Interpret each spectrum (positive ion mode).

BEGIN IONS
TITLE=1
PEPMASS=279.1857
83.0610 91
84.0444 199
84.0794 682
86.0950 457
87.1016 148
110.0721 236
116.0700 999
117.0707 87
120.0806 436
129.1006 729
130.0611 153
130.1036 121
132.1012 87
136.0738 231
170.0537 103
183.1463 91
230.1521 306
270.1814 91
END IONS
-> Ion formula probably C19H23N2+. This scan alone may not settle the call. Much of the strong signal is not assigned to this ion. Observed at 2.2 min.

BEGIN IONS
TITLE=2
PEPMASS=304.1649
84.0444 281 C4H6NO+
86.0957 216 C5H12N+
115.0541 226 C9H7+ loss of C7H15N3O3
120.0812 248
130.0497 397 C5H8NO3+ loss of C11H14N2
130.0637 316 C9H8N+ loss of C7H14N2O3
132.0786 594
136.0745 519 C8H10NO+ loss of C8H12N2O2
144.0803 414 C10H10N+ loss of C6H12N2O3
146.0583 317
159.0911 999 C10H11N2+ loss of C6H11NO3
188.0700 851 C11H10NO2+ loss of C5H12N2O
197.1299 243
205.0958 882 C11H13N2O2+ loss of C5H9NO
227.1015 215
244.1279 276
287.1388 480 C16H19N2O3+ loss of NH3
304.1631 293 C16H22N3O3+ precursor
END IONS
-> [M+H]+ of C16H21N3O3; a weak lead is tryptophylvaline, CC(C)C(NC(=O)C(N)Cc1c[nH]c2ccccc12)C(=O)O or something close to it. Likely class: Carboxylic acids and derivatives. Estimated probability 0.52. Observed at 2.2 min.
Chance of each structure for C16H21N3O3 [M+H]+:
- tryptophylvaline, CC(C)C(NC(=O)C(N)Cc1c[nH]c2ccccc12)C(=O)O 0.52
- Val-trp, CC(C)C(N)C(=O)NC(Cc1c[nH]c2ccccc12)C(=O)O 0.11
- none of these 0.37

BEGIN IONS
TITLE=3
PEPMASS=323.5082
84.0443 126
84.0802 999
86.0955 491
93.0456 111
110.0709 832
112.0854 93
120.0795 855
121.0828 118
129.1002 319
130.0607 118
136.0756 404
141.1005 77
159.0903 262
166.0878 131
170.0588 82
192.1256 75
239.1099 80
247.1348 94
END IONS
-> By mass alone: 86.0955 C5H12N+, 84.0802 C5H10N+, 84.0443 C4H6NO+. Often a marker: 86.0955 (leucine or isoleucine immonium), 84.0802 (lysine or pipecolate immonium); isomers are possible. No confident formula. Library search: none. Observed at 2.3 min.

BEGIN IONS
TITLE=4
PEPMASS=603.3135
86.0953 25
120.0798 32
130.0488 63 C5H8NO3+
136.0750 95 C8H10NO+
147.0752 151 C5H11N2O3+
169.1333 84 C9H17N2O+
197.1285 105 C10H17N2O2+
217.1186 30
227.1032 53
233.1265 96
244.1286 639 C10H18N3O4+
245.1308 69
261.1221 103 C14H17N2O3+
314.1718 28
360.1895 59
407.1920 97 C19H27N4O6+ loss of C10H16N2O2
504.2449 63 C24H34N5O7+ loss of C5H9NO
603.3130 999 C29H43N6O8+ precursor
END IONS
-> Likely CC(C)C(N)C(=O)N1CCCC1C(=O)NC(Cc1ccc(O)cc1)C(=O)N1CCCC1C(=O)NC(CCC(N)=O)C(=O)O or a close isomer (C29H42N6O8, [M+H]+). Likely class: Polypeptides. Estimated probability 0.76. Observed at 2.3 min.
Chance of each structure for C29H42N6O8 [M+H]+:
- CC(C)C(N)C(=O)N1CCCC1C(=O)NC(Cc1ccc(O)cc1)C(=O)N1CCCC1C(=O)NC(CCC(N)=O)C(=O)O 0.76
- none of these 0.24

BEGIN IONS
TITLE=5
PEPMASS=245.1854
83.0645 57
84.0775 210
86.0961 999 C5H12N+ loss of C7H13NO3
91.0544 53 C7H7+ loss of C5H18N2O3
110.0692 190
115.0551 57 C9H7+ loss of C3H18N2O3
116.0734 48
120.0796 257
123.0570 55
129.0966 50
132.1018 204 C6H14NO2+ loss of C6H11NO
136.0764 210
138.0766 53
140.0953 48
167.1269 52
193.1732 69
195.1487 60 C11H19N2O+ loss of CH6O2
235.1334 53
END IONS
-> Likely formula C12H24N2O3 ([M+H]+, ion C12H25N2O3+). Estimated probability 0.87. Observed at 2.3 min.

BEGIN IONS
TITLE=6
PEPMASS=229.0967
84.0794 44
86.0960 22
110.0702 20
115.0524 165
116.0576 18
120.0786 30
129.0704 32
142.0626 33
146.0588 28
156.0730 17
167.0689 21
168.0680 68
181.0960 118
182.0861 28
183.0909 845 C12H11N2+ loss of CH2O2
184.0941 178
188.0683 60
229.0964 999 C13H13N2O2+ precursor
END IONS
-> Tentatively CC1=NC(C(=O)O)Cc2c1[nH]c1ccccc21 (C13H12N2O2, [M+H]+). This scan alone may not settle the call. Estimated probability 0.56. Observed at 2.3 min.
Chance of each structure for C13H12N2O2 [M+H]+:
- CC1=NC(C(=O)O)Cc2c1[nH]c1ccccc21 0.56
- none of these 0.44

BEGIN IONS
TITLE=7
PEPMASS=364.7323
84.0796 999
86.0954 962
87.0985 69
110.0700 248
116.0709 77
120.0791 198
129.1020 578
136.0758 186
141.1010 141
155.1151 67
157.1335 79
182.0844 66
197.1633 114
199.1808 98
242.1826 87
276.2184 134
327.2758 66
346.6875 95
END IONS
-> By mass alone: 116.0709 C5H10NO2+, 86.0954 C5H12N+, 84.0796 C5H10N+. Often a marker: 86.0954 (leucine or isoleucine immonium), 84.0796 (lysine or pipecolate immonium); isomers are possible. No confident formula. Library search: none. Observed at 2.3 min.

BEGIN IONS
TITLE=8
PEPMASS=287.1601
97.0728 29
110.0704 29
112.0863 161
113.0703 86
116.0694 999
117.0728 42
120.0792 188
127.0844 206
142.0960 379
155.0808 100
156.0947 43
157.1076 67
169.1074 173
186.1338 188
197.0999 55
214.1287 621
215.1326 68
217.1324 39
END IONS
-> Ion formula probably C13H23N2O5+. This spectrum alone may not be enough to confirm it. Observed at 2.3 min.

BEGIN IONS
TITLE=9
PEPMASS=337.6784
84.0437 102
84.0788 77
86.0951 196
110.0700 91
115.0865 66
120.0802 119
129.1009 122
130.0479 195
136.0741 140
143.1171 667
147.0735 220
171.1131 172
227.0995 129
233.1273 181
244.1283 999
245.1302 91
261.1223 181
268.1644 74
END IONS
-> By mass alone: 115.0865 C5H11N2O+, 86.0951 C5H12N+, 84.0437 C4H6NO+. Often a marker: 86.0951 (leucine or isoleucine immonium); isomers are possible. No confident formula. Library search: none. Observed at 2.3 min.

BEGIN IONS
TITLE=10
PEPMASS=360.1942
84.0789 29
86.0955 105 C5H12N+
104.0521 195 C4H10NS+
110.0708 40
120.0783 28
129.1016 29
132.0993 20
136.0735 21
181.0955 41 C9H13N2O2+ loss of C7H17NO2S
183.1480 21
201.1055 114 C9H17N2OS+ loss of C7H13NO3
217.1334 20
229.0993 102 C10H17N2O2S+ loss of C6H13NO2
229.1536 999 C11H21N2O3+ loss of C5H9NOS
230.1007 21
230.1583 95
245.1245 19
360.1944 303 C16H30N3O4S+ precursor
END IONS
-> Likely formula C16H29N3O4S ([M+H]+, ion C16H30N3O4S+). Estimated probability 0.93. Observed at 2.4 min.
Chance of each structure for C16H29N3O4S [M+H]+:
- Met-Pro-Ile, CCC(C)C(NC(=O)C1CCCN1C(=O)C(N)CCSC)C(=O)O 0.26
- Met-Pro-Leu, CSCCC(N)C(=O)N1CCCC1C(=O)NC(CC(C)C)C(=O)O 0.21
- none of these 0.53

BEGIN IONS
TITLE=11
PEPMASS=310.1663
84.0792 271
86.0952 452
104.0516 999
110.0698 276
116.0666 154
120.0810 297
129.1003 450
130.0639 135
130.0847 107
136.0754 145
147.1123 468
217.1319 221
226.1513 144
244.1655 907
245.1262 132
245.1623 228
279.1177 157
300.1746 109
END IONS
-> By mass alone: 86.0952 C5H12N+. Often a marker: 86.0952 (leucine or isoleucine immonium); isomers are possible. No confident formula. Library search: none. Observed at 2.4 min.

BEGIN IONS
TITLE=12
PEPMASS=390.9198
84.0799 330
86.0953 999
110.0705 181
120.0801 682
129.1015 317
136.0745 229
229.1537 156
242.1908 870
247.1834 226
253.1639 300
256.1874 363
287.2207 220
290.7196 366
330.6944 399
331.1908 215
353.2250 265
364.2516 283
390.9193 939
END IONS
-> By mass alone: 86.0953 C5H12N+, 84.0799 C5H10N+. Often a marker: 86.0953 (leucine or isoleucine immonium), 84.0799 (lysine or pipecolate immonium); isomers are possible. No confident formula. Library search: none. Observed at 2.4 min.

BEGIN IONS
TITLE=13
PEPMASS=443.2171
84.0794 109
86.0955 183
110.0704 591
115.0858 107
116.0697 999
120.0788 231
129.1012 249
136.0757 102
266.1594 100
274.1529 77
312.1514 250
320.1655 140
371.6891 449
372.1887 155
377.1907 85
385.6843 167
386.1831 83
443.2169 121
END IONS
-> By mass alone: 116.0697 C5H10NO2+, 115.0858 C5H11N2O+, 86.0955 C5H12N+, 84.0794 C5H10N+. Often a marker: 86.0955 (leucine or isoleucine immonium); isomers are possible. No confident formula. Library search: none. Observed at 2.4 min.

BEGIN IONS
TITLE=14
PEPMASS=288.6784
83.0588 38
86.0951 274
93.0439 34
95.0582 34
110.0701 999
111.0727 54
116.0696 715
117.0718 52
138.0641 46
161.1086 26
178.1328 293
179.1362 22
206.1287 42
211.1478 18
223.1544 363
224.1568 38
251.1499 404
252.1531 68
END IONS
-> By mass alone: 86.0951 C5H12N+. Often a marker: 86.0951 (leucine or isoleucine immonium); isomers are possible. No confident formula. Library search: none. Observed at 2.4 min.

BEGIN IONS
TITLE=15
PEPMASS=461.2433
86.0959 124 C5H12N+
104.0507 30
110.0701 361 C5H8N3+
120.0797 47
129.1021 46 C6H13N2O+
157.0963 127 C7H13N2O2+
178.1329 126 C10H16N3+
183.1473 34
205.0998 147
211.1452 31
223.1532 182
229.1541 999 C11H21N2O3+
230.1569 111
233.0949 33
251.1492 416
252.1528 29
348.2027 42
433.2919 56
END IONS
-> Likely formula C20H36N4O6S ([M+H]+, ion C20H37N4O6S+). This scan alone may not settle the call. Estimated probability 0.91. Observed at 2.5 min.
Chance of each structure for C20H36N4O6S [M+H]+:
- CCC(C)C(NC(=O)C1CCCN1C(=O)C(CCSC)NC(=O)C(N)C(C)O)C(=O)O (in silico) 0.10
- CSCCC(NC(=O)C(N)C(C)O)C(=O)N1CCCC1C(=O)NC(CC(C)C)C(=O)O (in silico) 0.05
- none of these 0.85

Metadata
Species named by the depositors: Homo sapiens
Instrument: maXis
Study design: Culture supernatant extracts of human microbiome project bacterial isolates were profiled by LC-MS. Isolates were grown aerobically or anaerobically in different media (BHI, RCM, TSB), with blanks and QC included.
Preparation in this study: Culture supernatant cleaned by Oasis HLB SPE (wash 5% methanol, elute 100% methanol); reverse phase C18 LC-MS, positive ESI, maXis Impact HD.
Material: culture supernatant
Medium: brain heart infusion broth
Method: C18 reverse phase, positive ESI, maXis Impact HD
Setting: anaerobic
Strain: Coprobacillus sp. D6 (29 1)
Extract: SPE, 100% methanol elution
Data set: HMP cultures full set
Tags: bacteria, cultures, gut
